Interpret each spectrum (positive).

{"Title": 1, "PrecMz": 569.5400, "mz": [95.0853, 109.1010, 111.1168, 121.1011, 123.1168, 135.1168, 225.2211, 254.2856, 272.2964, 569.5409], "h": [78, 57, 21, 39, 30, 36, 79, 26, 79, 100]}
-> Fragments with one fitting formula: 135.1168 C10H15+, 123.1168 C9H15+, 121.1011 C9H13+, 111.1168 C8H15+, 109.1010 C8H13+, 95.0853 C7H11+. No confident formula. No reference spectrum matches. RT 961 s.

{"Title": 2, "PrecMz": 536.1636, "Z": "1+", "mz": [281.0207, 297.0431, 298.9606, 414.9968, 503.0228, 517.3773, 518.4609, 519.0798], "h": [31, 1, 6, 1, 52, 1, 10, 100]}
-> Likely siloxane background ion. A better scan would help confirm this. Estimated probability 0.93. RT 1104 s.

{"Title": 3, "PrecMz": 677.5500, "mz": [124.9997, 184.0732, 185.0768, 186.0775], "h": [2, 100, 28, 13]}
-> Likely inorganic or metal-containing ion. A better scan would help confirm this. Estimated probability 0.74. RT 953 s.

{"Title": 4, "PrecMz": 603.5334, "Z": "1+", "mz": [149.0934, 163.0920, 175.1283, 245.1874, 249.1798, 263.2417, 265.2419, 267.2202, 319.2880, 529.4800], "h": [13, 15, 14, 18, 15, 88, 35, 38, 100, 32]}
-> Best ion formula, uncertain: C39H71O4+. Some main peaks are unassigned, so the spectrum may be mixed. RT 1029 s.

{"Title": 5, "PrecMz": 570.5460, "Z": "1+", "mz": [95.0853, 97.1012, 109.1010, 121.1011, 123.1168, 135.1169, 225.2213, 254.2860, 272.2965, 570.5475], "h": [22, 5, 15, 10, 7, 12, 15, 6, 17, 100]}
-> Fragments with one fitting formula: 135.1169 C10H15+, 123.1168 C9H15+, 121.1011 C9H13+, 109.1010 C8H13+, 97.1012 C7H13+, 95.0853 C7H11+. No confident formula. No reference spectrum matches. RT 956 s.

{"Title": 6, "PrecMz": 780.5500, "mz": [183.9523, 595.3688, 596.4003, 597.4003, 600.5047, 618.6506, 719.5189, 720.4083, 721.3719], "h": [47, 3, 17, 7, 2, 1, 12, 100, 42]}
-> Best ion formula, uncertain: C44H79NO8P+. A better scan would help confirm this. Some main peaks are unassigned, so the spectrum may be mixed. RT 1059 s.

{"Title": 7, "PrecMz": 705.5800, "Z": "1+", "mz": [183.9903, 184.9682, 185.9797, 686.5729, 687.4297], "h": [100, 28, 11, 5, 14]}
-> Best ion formula, uncertain: C40H82O7P+. A better scan would help confirm this. RT 1099 s.

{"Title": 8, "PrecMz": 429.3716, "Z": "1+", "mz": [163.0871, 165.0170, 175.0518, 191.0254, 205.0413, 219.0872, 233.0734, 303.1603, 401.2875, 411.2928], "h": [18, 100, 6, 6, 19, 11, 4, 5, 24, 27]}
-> The ion is C29H49O2+. A better scan would help confirm this. Some main peaks are unassigned, so the spectrum may be mixed. RT 942 s.

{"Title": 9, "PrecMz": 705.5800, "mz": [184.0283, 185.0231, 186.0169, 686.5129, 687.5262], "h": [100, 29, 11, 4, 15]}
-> Best ion formula, uncertain: C40H82O7P+. A better scan would help confirm this. Estimated probability 0.79. RT 1091 s.
Peak formulas, by exact mass: 184.0283 = C8H9O3P+•

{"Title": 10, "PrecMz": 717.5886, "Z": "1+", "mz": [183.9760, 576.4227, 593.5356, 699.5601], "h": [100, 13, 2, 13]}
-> Best ion formula, uncertain: C40H82N2O6P+. A better scan would help confirm this. RT 1155 s.

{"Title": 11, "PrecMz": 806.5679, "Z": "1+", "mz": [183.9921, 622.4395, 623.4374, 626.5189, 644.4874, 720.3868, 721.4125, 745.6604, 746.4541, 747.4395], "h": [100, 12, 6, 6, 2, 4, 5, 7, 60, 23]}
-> Best ion formula, uncertain: C46H81NO8P+. Likely class: Glycerophospholipids. A better scan would help confirm this. Estimated probability 0.84. RT 1079 s.
Peak formulas, by exact mass: 183.9921 = C7H5O4P+•

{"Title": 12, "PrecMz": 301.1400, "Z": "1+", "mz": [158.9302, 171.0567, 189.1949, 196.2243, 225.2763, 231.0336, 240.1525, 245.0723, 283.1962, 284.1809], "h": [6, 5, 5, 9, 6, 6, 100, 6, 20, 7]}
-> Best ion formula, uncertain: C16H22NaO4+. A better scan would help confirm this. RT 945 s.

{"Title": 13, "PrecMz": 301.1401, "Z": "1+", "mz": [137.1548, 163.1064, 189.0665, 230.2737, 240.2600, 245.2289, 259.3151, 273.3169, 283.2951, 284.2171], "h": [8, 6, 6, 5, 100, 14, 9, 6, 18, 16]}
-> The ion is C16H22NaO4+. This ion alone may not settle the call. RT 1046 s.

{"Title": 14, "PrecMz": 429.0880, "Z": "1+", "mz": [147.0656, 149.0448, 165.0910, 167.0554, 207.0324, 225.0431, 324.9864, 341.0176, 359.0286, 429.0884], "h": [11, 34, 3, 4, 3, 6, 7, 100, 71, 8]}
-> Likely siloxane background ion. Estimated probability 0.95. RT 978 s.

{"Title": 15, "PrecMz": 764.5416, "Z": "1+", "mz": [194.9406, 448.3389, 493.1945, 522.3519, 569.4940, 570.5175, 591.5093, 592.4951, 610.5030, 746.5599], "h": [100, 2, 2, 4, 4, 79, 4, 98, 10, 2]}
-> Best ion formula, uncertain: C40H79NO10P+. Likely class: Glycerophospholipids. A better scan would help confirm this. Estimated probability 0.71. RT 960 s.
Peak formulas, by exact mass: 592.4951 = C36H66NO5+ loss of C4H13O5P; 610.5030 = C36H68NO6+ loss of C4H11O4P

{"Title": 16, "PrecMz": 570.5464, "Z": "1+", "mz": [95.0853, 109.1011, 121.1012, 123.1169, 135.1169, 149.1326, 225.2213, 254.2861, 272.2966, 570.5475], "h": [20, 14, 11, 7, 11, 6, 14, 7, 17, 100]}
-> Fragments with one fitting formula: 149.1326 C11H17+, 135.1169 C10H15+, 123.1169 C9H15+, 121.1012 C9H13+, 109.1011 C8H13+, 95.0853 C7H11+. No confident formula. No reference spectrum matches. RT 948 s.

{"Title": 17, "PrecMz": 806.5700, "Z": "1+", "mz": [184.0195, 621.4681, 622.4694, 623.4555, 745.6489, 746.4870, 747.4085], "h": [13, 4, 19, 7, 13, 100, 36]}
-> Best ion formula, uncertain: C46H81NO8P+. A better scan would help confirm this. Estimated probability 0.80. RT 1058 s.
Peak formulas, by exact mass: 746.4870 = C43H71O8P+•

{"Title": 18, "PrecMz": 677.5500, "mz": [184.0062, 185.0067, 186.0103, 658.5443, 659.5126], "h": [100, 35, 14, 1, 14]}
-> Likely inorganic or metal-containing ion. A better scan would help confirm this. Estimated probability 0.73. RT 954 s.

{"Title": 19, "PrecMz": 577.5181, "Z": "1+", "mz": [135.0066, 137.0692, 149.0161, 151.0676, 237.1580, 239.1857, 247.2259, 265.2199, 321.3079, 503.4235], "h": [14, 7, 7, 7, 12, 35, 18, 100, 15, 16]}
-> The ion is C37H69O4+. A better scan would help confirm this. Some main peaks are unassigned, so the spectrum may be mixed. RT 1006 s.

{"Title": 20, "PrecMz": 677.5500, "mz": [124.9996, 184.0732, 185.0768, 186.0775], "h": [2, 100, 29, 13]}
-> Likely inorganic or metal-containing ion. A better scan would help confirm this. Estimated probability 0.78. RT 962 s.

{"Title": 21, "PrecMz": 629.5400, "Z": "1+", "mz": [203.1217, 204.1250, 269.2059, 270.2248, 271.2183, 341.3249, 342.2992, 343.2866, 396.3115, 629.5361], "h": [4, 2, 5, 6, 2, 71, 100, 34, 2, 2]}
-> Best ion formula, uncertain: C41H71O4+. The selected precursor is its M+2 isotope peak. RT 1021 s.

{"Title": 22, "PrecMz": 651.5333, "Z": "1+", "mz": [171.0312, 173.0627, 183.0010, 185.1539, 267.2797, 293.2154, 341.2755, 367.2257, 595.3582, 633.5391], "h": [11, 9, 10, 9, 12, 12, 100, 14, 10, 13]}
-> Best ion formula, uncertain: C43H71O4+. A better scan would help confirm this. Some main peaks are unassigned, so the spectrum may be mixed. RT 1000 s.

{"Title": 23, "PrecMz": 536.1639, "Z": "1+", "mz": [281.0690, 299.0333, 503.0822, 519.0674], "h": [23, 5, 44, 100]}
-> Likely siloxane background ion. A better scan would help confirm this. Estimated probability 0.93. RT 1111 s.

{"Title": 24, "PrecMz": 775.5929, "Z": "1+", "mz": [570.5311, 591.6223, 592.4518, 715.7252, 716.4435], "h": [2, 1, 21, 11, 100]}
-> Best ion formula, uncertain: C42H84N2O8P+. Some main peaks are unassigned, so the spectrum may be mixed. RT 1161 s.

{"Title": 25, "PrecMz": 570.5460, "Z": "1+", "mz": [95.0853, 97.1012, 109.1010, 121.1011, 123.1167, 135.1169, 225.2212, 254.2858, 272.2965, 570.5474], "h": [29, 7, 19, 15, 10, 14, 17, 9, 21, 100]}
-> Fragments with one fitting formula: 135.1169 C10H15+, 123.1167 C9H15+, 121.1011 C9H13+, 109.1010 C8H13+, 97.1012 C7H13+, 95.0853 C7H11+. No confident formula. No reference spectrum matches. RT 965 s.

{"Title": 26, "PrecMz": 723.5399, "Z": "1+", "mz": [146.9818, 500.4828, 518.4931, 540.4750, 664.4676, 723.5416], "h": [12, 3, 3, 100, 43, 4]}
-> A weak lead: SM 34:2;O2, C39H77N2O6P, [M+Na]+. Estimated probability 0.55. RT 976 s.
Peak formulas, by exact mass: 146.9818 = C2H5NaO4P+; 540.4750 = C34H63NNaO2+ loss of C5H14NO4P; 664.4676 = C36H68NNaO6P+ loss of C3H9N; 723.5416 = C39H77N2NaO6P+ precursor

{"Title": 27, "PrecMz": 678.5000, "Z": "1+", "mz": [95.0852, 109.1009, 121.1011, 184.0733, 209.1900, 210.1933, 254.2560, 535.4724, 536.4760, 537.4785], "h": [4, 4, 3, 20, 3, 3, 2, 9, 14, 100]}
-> Best ion formula, uncertain: C44H69ClNO2+. A better scan would help confirm this. RT 1082 s.

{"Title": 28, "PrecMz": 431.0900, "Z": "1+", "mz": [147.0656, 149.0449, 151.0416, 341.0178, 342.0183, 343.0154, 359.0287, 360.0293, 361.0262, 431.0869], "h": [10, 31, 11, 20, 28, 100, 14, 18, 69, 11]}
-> Likely inorganic or metal-containing ion. A better scan would help confirm this. Estimated probability 0.78. RT 971 s.

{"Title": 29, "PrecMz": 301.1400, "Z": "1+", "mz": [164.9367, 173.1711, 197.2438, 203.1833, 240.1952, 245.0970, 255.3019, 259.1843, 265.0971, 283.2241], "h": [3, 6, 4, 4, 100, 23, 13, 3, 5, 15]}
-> The ion is C16H22NaO4+. This ion alone may not settle the call. RT 982 s.

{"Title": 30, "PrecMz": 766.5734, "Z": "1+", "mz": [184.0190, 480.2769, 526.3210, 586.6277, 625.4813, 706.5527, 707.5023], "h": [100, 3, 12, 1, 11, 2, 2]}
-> Best ion formula, uncertain: C44H81NO7P+. A better scan would help confirm this. Some main peaks are unassigned, so the spectrum may be mixed. RT 1180 s.

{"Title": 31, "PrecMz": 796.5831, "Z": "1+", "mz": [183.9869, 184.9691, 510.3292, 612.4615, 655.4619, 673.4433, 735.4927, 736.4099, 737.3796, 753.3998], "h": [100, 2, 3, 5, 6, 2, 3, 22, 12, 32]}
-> Best ion formula, uncertain: C45H83NO8P+. A better scan would help confirm this. RT 1184 s.

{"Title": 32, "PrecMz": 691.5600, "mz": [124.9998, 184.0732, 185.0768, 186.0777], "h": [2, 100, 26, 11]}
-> Likely inorganic or metal-containing ion. A better scan would help confirm this. Estimated probability 0.76. RT 1025 s.

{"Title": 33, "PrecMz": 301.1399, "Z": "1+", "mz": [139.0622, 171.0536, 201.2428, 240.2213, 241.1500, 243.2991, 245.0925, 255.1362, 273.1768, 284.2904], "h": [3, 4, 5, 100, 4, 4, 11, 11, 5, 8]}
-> The ion is C16H22NaO4+. This ion alone may not settle the call. RT 967 s.

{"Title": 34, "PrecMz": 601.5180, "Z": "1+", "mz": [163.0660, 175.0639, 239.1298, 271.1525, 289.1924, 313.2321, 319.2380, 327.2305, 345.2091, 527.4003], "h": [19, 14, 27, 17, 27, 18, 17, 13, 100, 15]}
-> The ion is C39H69O4+. A better scan would help confirm this. Some main peaks are unassigned, so the spectrum may be mixed. RT 944 s.

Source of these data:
Sample origin: Homo sapiens
MS platform: LTQ Velos ETD
Preparation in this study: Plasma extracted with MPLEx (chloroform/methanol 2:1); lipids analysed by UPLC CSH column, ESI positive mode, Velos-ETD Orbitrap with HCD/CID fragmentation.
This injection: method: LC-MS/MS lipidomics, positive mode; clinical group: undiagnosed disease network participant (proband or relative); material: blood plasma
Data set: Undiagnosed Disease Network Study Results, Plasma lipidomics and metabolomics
